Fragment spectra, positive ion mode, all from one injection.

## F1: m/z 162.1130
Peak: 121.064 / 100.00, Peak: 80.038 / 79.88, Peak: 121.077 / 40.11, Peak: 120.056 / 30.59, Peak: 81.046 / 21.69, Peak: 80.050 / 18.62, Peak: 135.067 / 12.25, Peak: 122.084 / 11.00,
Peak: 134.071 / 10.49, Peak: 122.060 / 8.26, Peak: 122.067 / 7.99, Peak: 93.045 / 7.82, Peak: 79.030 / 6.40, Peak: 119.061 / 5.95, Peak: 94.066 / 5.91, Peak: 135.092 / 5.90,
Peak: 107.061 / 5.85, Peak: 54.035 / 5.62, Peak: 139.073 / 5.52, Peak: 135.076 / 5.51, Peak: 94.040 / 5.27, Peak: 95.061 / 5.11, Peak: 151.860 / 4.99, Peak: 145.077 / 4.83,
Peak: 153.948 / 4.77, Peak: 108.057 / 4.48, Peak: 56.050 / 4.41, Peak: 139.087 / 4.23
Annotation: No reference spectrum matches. Formula: undetermined. Observed at 11.1 min.

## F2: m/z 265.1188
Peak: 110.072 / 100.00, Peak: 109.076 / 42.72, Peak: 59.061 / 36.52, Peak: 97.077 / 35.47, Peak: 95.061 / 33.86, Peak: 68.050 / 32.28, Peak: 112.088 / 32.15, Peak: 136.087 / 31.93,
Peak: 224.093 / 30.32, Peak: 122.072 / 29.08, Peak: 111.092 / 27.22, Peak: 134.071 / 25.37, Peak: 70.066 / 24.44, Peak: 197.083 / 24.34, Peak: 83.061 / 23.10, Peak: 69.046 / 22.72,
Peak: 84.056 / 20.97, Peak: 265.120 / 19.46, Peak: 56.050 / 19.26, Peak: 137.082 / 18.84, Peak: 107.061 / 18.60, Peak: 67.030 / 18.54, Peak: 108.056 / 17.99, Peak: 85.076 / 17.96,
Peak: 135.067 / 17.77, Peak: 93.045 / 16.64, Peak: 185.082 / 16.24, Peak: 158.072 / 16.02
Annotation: Ion formula probably C13H17N2O4+. A better scan would help confirm this. Observed at 11.3 min.
Peak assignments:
  56.050 = C3H6N+
  59.061 = C2H7N2+
  67.030 = C3H3N2+
  68.050 = C4H6N+
  69.046 = C3H5N2+
  70.066 = C4H8N+
  83.061 = C4H7N2+
  85.076 = C4H9N2+
  93.045 = C5H5N2+
  95.061 = C5H7N2+
  97.077 = C5H9N2+
  107.061 = C6H7N2+
  108.056 = C7H8O+•
  109.076 = C6H9N2+
  111.092 = C6H11N2+
  122.072 = C8H10O+•
  185.082 = C9H13O4+ (loss of C4H4N2)
  224.093 = C11H14NO4+ (loss of C2H3N)
  265.120 = C13H17N2O4+ (precursor)

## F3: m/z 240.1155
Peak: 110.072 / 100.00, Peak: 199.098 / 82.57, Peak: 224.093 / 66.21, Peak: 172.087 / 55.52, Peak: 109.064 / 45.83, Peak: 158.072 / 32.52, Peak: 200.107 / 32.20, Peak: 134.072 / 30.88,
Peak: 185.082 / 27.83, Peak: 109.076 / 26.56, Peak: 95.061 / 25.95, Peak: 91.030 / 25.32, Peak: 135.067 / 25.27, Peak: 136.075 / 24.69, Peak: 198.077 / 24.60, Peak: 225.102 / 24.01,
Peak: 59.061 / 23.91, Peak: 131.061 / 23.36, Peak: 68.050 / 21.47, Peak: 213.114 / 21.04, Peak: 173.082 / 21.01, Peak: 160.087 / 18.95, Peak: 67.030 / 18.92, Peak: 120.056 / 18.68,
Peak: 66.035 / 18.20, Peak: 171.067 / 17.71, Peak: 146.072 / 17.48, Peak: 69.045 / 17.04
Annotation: Ion formula probably C13H19ClNO+. A better scan would help confirm this. Observed at 11.7 min.

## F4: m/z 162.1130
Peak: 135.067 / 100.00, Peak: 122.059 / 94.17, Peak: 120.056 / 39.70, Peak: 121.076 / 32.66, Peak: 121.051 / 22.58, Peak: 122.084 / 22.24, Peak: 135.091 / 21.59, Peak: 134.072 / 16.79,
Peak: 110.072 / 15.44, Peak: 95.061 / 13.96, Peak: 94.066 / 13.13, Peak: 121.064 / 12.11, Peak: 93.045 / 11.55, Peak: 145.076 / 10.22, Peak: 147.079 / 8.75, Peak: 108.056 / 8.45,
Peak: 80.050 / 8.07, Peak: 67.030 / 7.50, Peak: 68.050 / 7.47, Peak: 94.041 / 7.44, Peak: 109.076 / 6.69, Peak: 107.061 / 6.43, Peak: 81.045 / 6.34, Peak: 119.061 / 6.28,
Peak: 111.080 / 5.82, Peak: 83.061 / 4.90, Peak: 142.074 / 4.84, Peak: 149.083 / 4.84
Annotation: Composition C7H16NO3+; not identified further. A better scan would help confirm this. Observed at 12.1 min.

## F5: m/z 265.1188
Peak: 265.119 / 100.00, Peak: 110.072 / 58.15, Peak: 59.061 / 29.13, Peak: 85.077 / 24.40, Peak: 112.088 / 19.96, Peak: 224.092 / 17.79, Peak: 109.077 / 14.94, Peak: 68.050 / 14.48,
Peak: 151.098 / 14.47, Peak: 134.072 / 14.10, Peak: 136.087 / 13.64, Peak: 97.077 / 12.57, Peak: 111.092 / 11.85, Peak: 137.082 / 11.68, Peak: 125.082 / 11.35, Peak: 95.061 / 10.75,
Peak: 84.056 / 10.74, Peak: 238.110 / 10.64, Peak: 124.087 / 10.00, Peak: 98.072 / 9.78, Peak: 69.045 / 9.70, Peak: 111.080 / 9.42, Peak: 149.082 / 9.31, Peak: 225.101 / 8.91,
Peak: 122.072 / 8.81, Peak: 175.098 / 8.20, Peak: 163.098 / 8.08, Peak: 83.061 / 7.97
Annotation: Ion formula probably C13H17N2O4+. A better scan would help confirm this. Observed at 12.1 min.
Peak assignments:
  59.061 = C2H7N2+
  68.050 = C4H6N+
  69.045 = C3H5N2+
  83.061 = C4H7N2+
  85.077 = C4H9N2+
  95.061 = C5H7N2+
  97.077 = C5H9N2+
  109.077 = C6H9N2+
  111.080 = C7H11O+
  111.092 = C6H11N2+
  122.072 = C8H10O+•
  134.072 = C9H10O+•
  137.082 = C5H13O4+
  149.082 = C9H11NO+•
  224.092 = C11H14NO4+ (loss of C2H3N)
  265.119 = C13H17N2O4+ (precursor)

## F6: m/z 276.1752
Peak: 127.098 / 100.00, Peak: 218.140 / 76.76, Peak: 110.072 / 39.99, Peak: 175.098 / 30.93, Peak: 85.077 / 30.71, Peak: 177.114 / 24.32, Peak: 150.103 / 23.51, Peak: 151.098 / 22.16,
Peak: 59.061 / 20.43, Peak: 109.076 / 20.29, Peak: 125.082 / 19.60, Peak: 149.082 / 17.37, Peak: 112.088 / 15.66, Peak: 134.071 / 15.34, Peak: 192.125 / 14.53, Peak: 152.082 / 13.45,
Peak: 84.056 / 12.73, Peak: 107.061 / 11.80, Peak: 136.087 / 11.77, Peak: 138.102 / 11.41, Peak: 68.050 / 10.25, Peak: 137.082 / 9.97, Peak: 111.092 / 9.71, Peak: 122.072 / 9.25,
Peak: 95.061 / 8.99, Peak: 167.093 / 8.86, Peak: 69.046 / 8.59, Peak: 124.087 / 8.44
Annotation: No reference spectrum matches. Formula: undetermined. Fragments with one fitting formula: 111.092 C6H11N2+, 85.077 C4H9N2+, 69.046 C3H5N2+, 68.050 C4H6N+, 59.061 C2H7N2+. Observed at 12.1 min.

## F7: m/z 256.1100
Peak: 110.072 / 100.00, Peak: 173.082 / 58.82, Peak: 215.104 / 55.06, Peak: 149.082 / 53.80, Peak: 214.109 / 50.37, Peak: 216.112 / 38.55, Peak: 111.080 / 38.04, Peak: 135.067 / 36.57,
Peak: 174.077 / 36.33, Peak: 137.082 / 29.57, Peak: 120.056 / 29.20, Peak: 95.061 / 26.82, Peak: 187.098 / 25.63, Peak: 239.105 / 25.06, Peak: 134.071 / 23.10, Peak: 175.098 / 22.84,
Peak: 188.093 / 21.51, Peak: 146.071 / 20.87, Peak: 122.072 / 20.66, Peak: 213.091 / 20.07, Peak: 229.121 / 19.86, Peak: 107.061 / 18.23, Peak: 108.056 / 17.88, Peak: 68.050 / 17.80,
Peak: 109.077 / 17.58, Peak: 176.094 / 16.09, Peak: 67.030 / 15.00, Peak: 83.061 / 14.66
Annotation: Likely magnesium adduct ion: MgC18H16+. Observed at 12.1 min.

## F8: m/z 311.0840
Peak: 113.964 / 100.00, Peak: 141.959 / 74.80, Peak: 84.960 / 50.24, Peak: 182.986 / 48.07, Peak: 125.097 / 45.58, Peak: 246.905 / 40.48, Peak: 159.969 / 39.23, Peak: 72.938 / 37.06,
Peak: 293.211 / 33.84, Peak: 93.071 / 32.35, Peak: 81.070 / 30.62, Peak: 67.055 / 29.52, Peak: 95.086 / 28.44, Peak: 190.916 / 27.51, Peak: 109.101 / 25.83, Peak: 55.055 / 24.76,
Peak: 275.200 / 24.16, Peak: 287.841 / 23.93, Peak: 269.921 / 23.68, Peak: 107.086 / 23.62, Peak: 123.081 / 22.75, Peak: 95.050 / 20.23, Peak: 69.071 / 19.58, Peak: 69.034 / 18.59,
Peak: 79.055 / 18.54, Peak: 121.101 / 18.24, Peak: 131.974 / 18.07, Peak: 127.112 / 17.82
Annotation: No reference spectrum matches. Formula: undetermined. Fragments with one fitting formula: 109.101 C8H13+, 107.086 C8H11+, 95.086 C7H11+, 93.071 C7H9+, 81.070 C6H9+, 79.055 C6H7+, 69.071 C5H9+, 69.034 C4H5O+, 67.055 C5H7+, 55.055 C4H7+. Observed at 12.1 min.

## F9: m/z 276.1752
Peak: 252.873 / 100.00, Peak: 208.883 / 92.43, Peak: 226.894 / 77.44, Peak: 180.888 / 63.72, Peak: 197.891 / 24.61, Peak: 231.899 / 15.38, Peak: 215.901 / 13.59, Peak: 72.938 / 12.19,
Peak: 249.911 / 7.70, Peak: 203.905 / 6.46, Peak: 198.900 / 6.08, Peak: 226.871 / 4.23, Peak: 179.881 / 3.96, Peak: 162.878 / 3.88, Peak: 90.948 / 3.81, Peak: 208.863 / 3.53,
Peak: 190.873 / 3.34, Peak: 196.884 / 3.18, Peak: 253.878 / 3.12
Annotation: Ion formula probably C20H22N+. Much of the strong signal is not assigned to this ion. Observed at 12.5 min.

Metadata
Source given for the study: chemicals
Mass spectrometer: Q Exactive Plus
Preparation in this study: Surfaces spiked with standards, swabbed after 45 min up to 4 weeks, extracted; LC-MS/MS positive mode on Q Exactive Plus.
Dose: 1 uM
Material: phenylacetyl L-glutamine
Time: 10080 min
Setting: Metal surface
Title: Swabbing Project Massive Documents data
MassIVE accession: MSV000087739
